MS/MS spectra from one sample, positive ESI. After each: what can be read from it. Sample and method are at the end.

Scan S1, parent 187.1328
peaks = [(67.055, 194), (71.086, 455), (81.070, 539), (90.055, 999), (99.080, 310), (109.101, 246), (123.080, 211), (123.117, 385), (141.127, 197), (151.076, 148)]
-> Ion formula C10H19O3+; adduct and structure open. Confidence 1.00. RT 2.9 min.
Peak assignments: 141.127: C9H17O+ (CH2O2 lost); 123.117: C9H15+ (CH2O2 + H2O lost); 123.080: C8H11O+ (C2H8O2 lost); 109.101: C8H13+ (C2H6O3 lost); 99.080: C6H11O+ (C4H8O2 lost); 81.070: C6H9+ (C4H10O3 lost); 71.086: C5H11+ (C5H8O3 lost); 67.055: C5H7+ (C5H12O3 lost)

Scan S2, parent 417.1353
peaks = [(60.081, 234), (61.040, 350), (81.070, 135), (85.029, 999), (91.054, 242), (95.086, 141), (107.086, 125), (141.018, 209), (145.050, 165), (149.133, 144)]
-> Formula candidates: C14H29N2O8S2+ 0.13. Fragments with one fitting formula: 149.133 C11H17+, 145.050 C6H9O4+, 141.018 C6H5O4+, 107.086 C8H11+, 95.086 C7H11+, 91.054 C7H7+, 85.029 C4H5O2+, 81.070 C6H9+, 60.081 C3H10N+. Possible markers: 91.054 (benzyl or tropylium), 85.029 (the acylcarnitine marker). RT 3.5 min.

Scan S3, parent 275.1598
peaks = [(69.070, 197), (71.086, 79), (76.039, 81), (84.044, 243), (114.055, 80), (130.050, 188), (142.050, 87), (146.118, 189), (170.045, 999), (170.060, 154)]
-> Tentative composition C12H23N2O5+. This ion alone may not settle the call. Much of the strong signal is not assigned to this ion. RT 2.9 min.

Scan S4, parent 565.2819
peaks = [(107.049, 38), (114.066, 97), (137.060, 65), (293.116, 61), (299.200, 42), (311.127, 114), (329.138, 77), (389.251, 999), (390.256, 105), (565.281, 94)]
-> Mass differences fit C6H8O6 to 389.251. Fragments with one fitting formula: 114.066 C4H8N3O+. RT 3.5 min.

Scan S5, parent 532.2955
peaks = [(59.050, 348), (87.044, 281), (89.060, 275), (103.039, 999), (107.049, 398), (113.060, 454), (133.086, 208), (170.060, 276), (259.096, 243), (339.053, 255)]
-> Ion formula C22H46NO13+; adduct and structure open. Likely class: Carboxylic acids and derivatives. A better scan would help confirm this. Confidence 0.94. RT 3.1 min.
Peak assignments: 259.096: C15H15O4+; 170.060: C11H8NO+; 133.086: C6H13O3+; 113.060: C6H9O2+; 107.049: C7H7O+; 103.039: C4H7O3+; 89.060: C4H9O2+; 87.044: C4H7O2+; 59.050: C3H7O+

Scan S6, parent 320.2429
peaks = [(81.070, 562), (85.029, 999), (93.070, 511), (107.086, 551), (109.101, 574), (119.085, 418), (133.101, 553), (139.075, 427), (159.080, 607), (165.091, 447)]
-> Tentative composition C16H34NO5+. Confidence 0.59. RT 3.5 min.
Peak assignments: 165.091: C10H13O2+ (C6H21NO3 lost); 159.080: C11H11O+ (C5H23NO4 lost); 139.075: C8H11O2+ (C8H23NO3 lost); 133.101: C10H13+ (C6H21NO5 lost); 119.085: C9H11+; 109.101: C8H13+; 107.086: C8H11+; 93.070: C7H9+; 85.029: C4H5O2+; 81.070: C6H9+

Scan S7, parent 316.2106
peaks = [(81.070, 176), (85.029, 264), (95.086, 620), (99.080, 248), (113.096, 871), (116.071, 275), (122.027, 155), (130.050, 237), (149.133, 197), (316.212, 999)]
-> Likely formula C16H29NO5 ([M+H]+, ion C16H30NO5+). A better scan would help confirm this. Confidence 0.81. RT 2.9 min.
Peak assignments: 316.212: C16H30NO5+ precursor; 149.133: C11H17+ (C5H13NO5 lost); 130.050: C5H8NO3+ (C11H22O2 lost); 116.071: C5H10NO2+; 113.096: C7H13O+; 99.080: C6H11O+; 95.086: C7H11+; 85.029: C4H5O2+; 81.070: C6H9+

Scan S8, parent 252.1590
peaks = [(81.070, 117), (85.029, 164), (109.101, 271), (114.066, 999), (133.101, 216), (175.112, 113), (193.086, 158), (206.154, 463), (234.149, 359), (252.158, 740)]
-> Ion formula C14H22NO3+; adduct and structure open. Confidence 0.98. RT 3.0 min.
Peak assignments: 252.158: C14H22NO3+ precursor; 234.149: C14H20NO2+ (H2O lost); 206.154: C13H20NO+ (CH2O2 lost); 193.086: C11H13O3+ (C3H9N lost); 175.112: C12H15O+ (C2H7NO2 lost); 133.101: C10H13+ (C4H9NO3 lost); 109.101: C8H13+ (C6H9NO3 lost); 85.029: C4H5O2+ (C10H17NO lost); 81.070: C6H9+ (C8H13NO3 lost)

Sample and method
Organism or sample type: Homo sapiens
Acquired on: Q Exactive
Sample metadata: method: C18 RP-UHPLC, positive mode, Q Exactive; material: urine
Data set: IIN - Seed Urine Data
Keywords: Urine, Diabetes, Human
MassIVE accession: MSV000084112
